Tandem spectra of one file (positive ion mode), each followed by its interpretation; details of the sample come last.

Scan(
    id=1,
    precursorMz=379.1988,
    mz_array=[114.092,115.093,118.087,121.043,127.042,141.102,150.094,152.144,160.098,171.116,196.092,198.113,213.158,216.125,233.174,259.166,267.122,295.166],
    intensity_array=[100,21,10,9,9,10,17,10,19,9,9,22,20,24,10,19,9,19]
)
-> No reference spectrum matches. No formula scored well. Low-mass fragments fit 152.144 C10H18N+, 118.087 C5H12NO2+. Elutes at 996 s.

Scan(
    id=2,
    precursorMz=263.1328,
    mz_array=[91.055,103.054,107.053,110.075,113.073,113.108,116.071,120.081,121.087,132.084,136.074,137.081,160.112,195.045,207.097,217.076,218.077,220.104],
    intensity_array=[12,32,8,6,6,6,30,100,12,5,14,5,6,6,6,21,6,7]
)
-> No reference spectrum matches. No formula scored well. Low-mass fragments fit 120.081 C8H10N+, 116.071 C5H10NO2+, 91.055 C7H7+. Elutes at 998 s.

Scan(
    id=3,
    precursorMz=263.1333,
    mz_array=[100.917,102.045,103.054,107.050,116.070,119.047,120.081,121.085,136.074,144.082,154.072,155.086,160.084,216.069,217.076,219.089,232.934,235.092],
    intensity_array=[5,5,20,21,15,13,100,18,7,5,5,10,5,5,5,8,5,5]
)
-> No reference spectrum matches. No formula scored well. Low-mass fragments fit 155.086 C12H11+, 120.081 C8H10N+, 116.070 C5H10NO2+. Elutes at 999 s.

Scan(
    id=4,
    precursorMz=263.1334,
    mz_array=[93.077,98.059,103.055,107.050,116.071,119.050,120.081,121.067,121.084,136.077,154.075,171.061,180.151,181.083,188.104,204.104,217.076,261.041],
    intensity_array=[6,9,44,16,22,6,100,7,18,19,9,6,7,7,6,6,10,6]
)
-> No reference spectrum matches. No formula scored well. Low-mass fragments fit 116.071 C5H10NO2+, 103.055 C8H7+. Elutes at 1001 s.

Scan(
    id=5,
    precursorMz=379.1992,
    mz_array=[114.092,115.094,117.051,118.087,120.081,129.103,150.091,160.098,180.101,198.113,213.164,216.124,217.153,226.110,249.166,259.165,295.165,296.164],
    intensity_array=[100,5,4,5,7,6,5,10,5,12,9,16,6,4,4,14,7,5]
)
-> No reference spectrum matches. No formula scored well. Low-mass fragments fit 120.081 C8H10N+, 118.087 C5H12NO2+. Elutes at 1003 s.

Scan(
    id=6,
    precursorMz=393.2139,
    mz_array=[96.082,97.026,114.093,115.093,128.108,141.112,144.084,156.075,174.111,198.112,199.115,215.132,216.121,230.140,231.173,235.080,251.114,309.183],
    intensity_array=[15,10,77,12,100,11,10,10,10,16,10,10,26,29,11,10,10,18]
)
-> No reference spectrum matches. No formula scored well. Low-mass fragments fit 114.093 C6H12NO+, 96.082 C6H10N+. Elutes at 1063 s.

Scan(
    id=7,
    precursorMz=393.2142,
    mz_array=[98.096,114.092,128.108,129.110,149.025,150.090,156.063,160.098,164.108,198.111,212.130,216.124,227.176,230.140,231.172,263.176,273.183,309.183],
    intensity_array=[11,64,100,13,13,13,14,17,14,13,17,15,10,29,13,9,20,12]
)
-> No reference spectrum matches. No formula scored well. Low-mass fragments fit 98.096 C6H12N+. Elutes at 1078 s.

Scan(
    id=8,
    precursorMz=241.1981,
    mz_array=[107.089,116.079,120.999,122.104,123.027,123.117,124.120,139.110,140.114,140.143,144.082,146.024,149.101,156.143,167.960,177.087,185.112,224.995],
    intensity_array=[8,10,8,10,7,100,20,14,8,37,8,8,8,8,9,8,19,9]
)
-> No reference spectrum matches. No formula scored well. Low-mass fragments fit 123.117 C9H15+. Elutes at 1095 s.

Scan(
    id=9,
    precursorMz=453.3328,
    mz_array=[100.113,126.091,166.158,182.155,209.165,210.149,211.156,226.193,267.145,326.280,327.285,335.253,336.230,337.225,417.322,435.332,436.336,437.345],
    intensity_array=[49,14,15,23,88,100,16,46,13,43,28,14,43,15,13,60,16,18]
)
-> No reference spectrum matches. No formula scored well. Low-mass fragments fit 100.113 C6H14N+. Elutes at 1097 s.

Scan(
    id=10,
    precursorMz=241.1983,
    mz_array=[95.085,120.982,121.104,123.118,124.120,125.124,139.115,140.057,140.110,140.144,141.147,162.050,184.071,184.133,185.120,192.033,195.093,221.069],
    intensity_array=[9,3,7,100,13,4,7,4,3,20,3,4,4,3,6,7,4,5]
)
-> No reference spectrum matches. No formula scored well. Low-mass fragments fit 123.118 C9H15+. Elutes at 1098 s.

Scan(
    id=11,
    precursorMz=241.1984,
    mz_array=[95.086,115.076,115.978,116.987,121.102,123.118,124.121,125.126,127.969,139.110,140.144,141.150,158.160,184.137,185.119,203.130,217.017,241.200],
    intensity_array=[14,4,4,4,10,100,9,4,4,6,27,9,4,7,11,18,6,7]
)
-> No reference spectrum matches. No formula scored well. Low-mass fragments fit 123.118 C9H15+, 121.102 C9H13+, 95.086 C7H11+. Elutes at 1108 s.

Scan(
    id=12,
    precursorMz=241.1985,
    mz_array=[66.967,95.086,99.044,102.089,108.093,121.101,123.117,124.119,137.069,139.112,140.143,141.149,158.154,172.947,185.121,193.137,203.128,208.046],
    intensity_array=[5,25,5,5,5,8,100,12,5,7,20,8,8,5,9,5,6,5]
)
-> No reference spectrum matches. No formula scored well. Low-mass fragments fit 123.117 C9H15+, 95.086 C7H11+. Elutes at 1114 s.

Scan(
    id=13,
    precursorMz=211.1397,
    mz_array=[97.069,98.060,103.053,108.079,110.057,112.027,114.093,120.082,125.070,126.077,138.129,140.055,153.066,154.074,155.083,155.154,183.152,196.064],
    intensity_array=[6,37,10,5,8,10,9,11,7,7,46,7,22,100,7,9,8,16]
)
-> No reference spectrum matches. No formula scored well. Low-mass fragments fit 155.154 C9H19N2+, 138.129 C9H16N+. Elutes at 1118 s.

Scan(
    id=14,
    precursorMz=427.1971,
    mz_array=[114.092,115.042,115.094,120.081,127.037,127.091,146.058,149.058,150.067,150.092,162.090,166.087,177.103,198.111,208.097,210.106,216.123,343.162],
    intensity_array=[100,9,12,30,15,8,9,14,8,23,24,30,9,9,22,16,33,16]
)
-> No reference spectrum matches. No formula scored well. Low-mass fragments fit 120.081 C8H10N+. Elutes at 1120 s.

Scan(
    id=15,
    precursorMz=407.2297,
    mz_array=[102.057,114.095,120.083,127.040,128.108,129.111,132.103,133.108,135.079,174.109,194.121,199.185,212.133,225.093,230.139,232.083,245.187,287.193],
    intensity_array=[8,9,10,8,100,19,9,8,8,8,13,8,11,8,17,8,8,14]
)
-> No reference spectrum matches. No formula scored well. Low-mass fragments fit 132.103 C6H14NO2+. Elutes at 1123 s.

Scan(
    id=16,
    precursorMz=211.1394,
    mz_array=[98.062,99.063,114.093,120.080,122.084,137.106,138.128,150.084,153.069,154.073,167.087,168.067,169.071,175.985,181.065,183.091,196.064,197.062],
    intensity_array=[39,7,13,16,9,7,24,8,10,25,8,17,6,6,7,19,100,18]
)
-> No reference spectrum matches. No formula scored well. Low-mass fragments fit 138.128 C9H16N+. Elutes at 1127 s.

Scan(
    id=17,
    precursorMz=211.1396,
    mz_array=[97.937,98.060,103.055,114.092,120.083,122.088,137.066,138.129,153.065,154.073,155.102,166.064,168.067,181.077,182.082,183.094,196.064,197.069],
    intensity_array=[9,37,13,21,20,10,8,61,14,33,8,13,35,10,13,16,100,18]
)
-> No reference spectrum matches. No formula scored well. Low-mass fragments fit 138.129 C9H16N+. Elutes at 1131 s.

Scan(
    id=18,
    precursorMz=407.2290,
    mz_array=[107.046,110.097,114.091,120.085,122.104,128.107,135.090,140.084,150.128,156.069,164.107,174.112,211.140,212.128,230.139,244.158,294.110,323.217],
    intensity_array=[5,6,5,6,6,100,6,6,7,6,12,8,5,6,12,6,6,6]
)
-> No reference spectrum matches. No formula scored well. Low-mass fragments fit 110.097 C7H12N+. Elutes at 1131 s.

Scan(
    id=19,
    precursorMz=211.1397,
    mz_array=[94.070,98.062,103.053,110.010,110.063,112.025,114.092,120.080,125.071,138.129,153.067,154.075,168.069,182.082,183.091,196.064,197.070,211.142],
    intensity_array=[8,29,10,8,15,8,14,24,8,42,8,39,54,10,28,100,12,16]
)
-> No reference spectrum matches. No formula scored well. Low-mass fragments fit 138.129 C9H16N+. Elutes at 1133 s.

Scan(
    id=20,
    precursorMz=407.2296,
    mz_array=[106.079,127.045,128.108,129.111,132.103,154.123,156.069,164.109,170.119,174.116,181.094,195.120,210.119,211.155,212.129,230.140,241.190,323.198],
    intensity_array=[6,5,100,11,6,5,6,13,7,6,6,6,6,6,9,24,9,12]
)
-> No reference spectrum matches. No formula scored well. Low-mass fragments fit 170.119 C9H16NO2+, 132.103 C6H14NO2+. Elutes at 1133 s.

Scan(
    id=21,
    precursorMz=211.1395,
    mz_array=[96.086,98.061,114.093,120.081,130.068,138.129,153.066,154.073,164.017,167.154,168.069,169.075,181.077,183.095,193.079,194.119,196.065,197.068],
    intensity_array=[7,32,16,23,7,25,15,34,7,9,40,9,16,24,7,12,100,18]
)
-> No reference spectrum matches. No formula scored well. Low-mass fragments fit 138.129 C9H16N+. Elutes at 1134 s.

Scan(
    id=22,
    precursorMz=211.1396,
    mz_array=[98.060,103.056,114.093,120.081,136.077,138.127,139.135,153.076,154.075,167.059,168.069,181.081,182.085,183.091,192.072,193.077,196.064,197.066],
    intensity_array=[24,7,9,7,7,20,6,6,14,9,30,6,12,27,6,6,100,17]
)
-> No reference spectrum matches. No formula scored well. Elutes at 1136 s.

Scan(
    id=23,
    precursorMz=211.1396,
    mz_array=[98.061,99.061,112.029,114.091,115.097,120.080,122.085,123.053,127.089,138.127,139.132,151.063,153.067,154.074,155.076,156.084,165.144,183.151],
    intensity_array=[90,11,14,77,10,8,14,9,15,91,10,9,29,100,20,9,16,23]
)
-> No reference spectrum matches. No formula scored well. Elutes at 1149 s.

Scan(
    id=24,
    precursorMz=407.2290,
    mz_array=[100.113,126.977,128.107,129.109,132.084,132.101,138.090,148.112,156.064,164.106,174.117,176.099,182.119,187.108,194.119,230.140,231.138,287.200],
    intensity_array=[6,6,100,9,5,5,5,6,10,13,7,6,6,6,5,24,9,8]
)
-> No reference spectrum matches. No formula scored well. Low-mass fragments fit 148.112 C10H14N+, 100.113 C6H14N+. Elutes at 1159 s.

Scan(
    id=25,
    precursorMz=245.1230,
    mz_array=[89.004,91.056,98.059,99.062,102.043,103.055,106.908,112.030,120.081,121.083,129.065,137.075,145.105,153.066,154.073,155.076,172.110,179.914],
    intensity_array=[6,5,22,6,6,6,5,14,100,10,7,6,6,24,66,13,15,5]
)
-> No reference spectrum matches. No formula scored well. Elutes at 1180 s.

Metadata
Sample origin: Pseudomonas aeruginosa
Instrument: maXis
Study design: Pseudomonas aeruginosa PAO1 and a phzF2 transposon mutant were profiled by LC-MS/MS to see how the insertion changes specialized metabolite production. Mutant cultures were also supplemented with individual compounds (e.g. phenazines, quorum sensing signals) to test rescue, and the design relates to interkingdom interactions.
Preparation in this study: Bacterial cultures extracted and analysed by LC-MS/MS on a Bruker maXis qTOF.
Treatment: phenazine-1-carboxamide
Strain: PAO1
Genotype: wild type
Dataset: Paeruginosa PAO1 - PhzF2 metabolomics
